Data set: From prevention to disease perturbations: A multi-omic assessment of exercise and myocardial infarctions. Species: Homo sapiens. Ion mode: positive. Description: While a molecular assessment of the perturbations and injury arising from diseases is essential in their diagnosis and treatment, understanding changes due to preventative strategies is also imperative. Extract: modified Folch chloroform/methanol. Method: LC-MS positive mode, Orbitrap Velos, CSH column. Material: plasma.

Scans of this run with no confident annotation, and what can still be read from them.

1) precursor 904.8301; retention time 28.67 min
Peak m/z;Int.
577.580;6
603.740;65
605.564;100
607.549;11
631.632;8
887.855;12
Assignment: The ion is C57H110NO6+. A better scan would help confirm this.

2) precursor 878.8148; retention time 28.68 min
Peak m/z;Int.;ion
577.616;89;
578.787;5;
579.534;91;C37H71O4+
605.547;100;
861.767;10;
Assignment: The ion is C55H108NO6+. Likely class: Glycerolipids. A better scan would help confirm this. Confidence 0.98.

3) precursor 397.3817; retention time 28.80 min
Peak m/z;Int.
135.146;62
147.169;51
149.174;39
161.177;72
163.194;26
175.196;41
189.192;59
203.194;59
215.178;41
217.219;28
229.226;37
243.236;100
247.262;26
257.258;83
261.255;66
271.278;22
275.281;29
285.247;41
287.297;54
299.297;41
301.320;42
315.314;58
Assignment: Best ion formula, uncertain: C29H49+. A better scan would help confirm this. Much of the strong signal is not assigned to this ion.

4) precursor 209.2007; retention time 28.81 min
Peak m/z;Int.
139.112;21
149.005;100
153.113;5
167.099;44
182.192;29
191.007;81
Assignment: The ion is C13H25N2+. A better scan would help confirm this. Much of the strong signal is not assigned to this ion.

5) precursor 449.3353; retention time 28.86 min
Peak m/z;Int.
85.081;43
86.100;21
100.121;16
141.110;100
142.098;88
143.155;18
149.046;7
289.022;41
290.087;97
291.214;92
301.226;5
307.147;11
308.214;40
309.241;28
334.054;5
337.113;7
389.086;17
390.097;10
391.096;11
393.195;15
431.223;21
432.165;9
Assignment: Best ion formula, uncertain: C26H45N2O4+. A better scan would help confirm this. Much of the strong signal is not assigned to this ion.

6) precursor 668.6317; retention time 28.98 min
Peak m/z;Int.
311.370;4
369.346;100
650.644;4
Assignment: The ion is C45H82NO2+. Much of the strong signal is not assigned to this ion.

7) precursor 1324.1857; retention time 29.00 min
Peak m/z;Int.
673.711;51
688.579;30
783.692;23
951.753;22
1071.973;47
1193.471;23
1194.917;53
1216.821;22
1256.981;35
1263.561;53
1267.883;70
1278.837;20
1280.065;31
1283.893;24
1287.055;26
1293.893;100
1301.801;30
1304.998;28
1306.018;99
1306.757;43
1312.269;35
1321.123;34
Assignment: The ion is C90H156NaO4+. This ion alone may not settle the call.

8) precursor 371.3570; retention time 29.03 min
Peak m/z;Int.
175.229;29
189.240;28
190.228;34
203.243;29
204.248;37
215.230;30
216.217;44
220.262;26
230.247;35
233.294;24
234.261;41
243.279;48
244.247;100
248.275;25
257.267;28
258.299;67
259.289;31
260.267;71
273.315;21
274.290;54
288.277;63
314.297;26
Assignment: Best ion formula, uncertain: C27H45+. The selected precursor is its M+2 isotope peak.

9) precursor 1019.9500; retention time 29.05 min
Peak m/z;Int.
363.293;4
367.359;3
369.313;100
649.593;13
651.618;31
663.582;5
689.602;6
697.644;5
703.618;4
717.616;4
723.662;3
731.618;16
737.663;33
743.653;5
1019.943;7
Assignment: Best ion formula, uncertain: C72H123O2+. A better scan would help confirm this.

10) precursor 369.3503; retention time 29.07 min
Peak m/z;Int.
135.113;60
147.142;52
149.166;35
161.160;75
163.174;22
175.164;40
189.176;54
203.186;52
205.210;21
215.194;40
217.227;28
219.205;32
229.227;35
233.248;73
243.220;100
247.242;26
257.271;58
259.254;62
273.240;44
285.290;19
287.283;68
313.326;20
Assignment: The ion is C27H45+. A better scan would help confirm this. Much of the strong signal is not assigned to this ion.

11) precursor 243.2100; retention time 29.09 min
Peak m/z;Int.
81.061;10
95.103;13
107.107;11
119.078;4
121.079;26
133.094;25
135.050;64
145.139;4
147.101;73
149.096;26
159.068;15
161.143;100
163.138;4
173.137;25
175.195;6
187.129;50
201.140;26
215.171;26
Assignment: The ion is C18H27+. A better scan would help confirm this. Much of the strong signal is not assigned to this ion.

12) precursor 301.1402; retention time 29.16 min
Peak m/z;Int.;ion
106.065;1;
147.117;1;C11H15+
161.132;1;C12H17+
175.148;1;C13H19+
189.164;2;C14H21+
245.079;1;C12H14NaO4+
301.142;100;C16H22NaO4+ precursor
Assignment: [M+Na]+ of C16H22O4; a weak lead is Dibutyl phthalate, CCCCOC(=O)c1ccccc1C(=O)OCCCC or something close to it. Confidence 0.55.
Ranked candidates for C16H22O4 [M+Na]+: Dibutyl phthalate, CCCCOC(=O)c1ccccc1C(=O)OCCCC: 0.30 | Dibutyl terephthalate, CCCCOC(=O)c1ccc(C(=O)OCCCC)cc1: 0.05 | Diisobutyl phthalate, CC(C)COC(=O)c1ccccc1C(=O)OCC(C)C: 0.03 | other: 0.62

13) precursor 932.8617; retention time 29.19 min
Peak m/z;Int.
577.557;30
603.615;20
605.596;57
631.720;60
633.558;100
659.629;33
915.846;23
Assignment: Best ion formula, uncertain: C59H114NO6+.

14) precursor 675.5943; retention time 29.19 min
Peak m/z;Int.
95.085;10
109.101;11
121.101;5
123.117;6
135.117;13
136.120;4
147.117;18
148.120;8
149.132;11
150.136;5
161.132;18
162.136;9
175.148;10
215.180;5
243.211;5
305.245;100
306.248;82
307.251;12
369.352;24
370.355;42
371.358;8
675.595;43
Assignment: Likely the lipid CE 18:1 (C45H78O2, [M+Na]+). The selected precursor is its M+2 isotope peak. Confidence 0.77.

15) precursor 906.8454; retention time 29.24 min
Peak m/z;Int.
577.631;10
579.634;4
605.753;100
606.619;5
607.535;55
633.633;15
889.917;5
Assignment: Best ion formula, uncertain: C57H112NO6+.

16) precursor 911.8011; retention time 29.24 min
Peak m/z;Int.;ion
95.085;2;C7H11+
97.101;1;C7H13+
109.101;1;C8H13+
123.117;1;C9H15+
265.253;1;C18H33O+
267.268;1;C18H35O+
577.519;2;C37H69O4+
579.535;1;
599.501;2;C37H68NaO4+
605.551;19;C39H73O4+
606.554;7;
607.565;11;
608.570;4;
627.532;20;C39H72NaO4+
628.536;7;
629.547;10;
630.552;3;
633.581;3;
634.585;1;
655.564;3;C41H76NaO4+
656.567;1;
911.804;100;C57H108NaO6+ precursor
Assignment: Likely formula C57H108O6 ([M+Na]+, ion C57H108NaO6+). Likely class: Glycerolipids. Confidence 0.87.

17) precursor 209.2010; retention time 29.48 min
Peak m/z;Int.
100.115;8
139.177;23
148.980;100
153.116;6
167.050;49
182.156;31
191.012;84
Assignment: The ion is C13H25N2+. A better scan would help confirm this. Much of the strong signal is not assigned to this ion.

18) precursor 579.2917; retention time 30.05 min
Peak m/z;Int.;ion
95.057;4;
95.085;56;C7H11+
96.089;8;
97.101;24;C7H13+
107.981;5;
109.101;38;C8H13+
111.117;10;C8H15+
121.101;9;C9H13+
123.117;22;C9H15+
135.117;11;C10H15+
137.132;11;C10H17+
184.219;4;
230.888;4;
239.236;13;C16H31O+
265.252;8;C18H33O+
267.266;7;
301.141;100;C16H22NaO4+
361.204;4;
465.700;4;
530.178;5;
560.290;5;
562.860;4;
Assignment: Best ion formula, uncertain: C32H44NaO8+. Confidence 0.59.

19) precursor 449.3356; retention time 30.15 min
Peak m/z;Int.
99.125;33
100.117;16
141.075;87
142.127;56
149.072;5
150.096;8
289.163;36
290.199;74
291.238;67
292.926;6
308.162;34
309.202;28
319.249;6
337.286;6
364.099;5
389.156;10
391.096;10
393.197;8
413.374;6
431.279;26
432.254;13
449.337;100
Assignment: Best ion formula, uncertain: C26H45N2O4+. A better scan would help confirm this. Much of the strong signal is not assigned to this ion.

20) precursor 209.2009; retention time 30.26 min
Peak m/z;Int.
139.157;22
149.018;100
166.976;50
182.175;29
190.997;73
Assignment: The ion is C13H25N2+. A better scan would help confirm this. Much of the strong signal is not assigned to this ion.

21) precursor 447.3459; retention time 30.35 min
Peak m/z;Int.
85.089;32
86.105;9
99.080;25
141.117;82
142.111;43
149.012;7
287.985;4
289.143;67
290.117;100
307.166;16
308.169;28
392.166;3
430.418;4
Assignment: Best ion formula, uncertain: C28H47O4+. A better scan would help confirm this. Much of the strong signal is not assigned to this ion.

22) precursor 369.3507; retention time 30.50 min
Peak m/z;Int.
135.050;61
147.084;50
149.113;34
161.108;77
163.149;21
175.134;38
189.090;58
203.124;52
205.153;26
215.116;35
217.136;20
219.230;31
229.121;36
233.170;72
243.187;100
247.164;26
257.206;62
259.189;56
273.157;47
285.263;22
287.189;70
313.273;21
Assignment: The ion is C27H45+. A better scan would help confirm this. Much of the strong signal is not assigned to this ion.
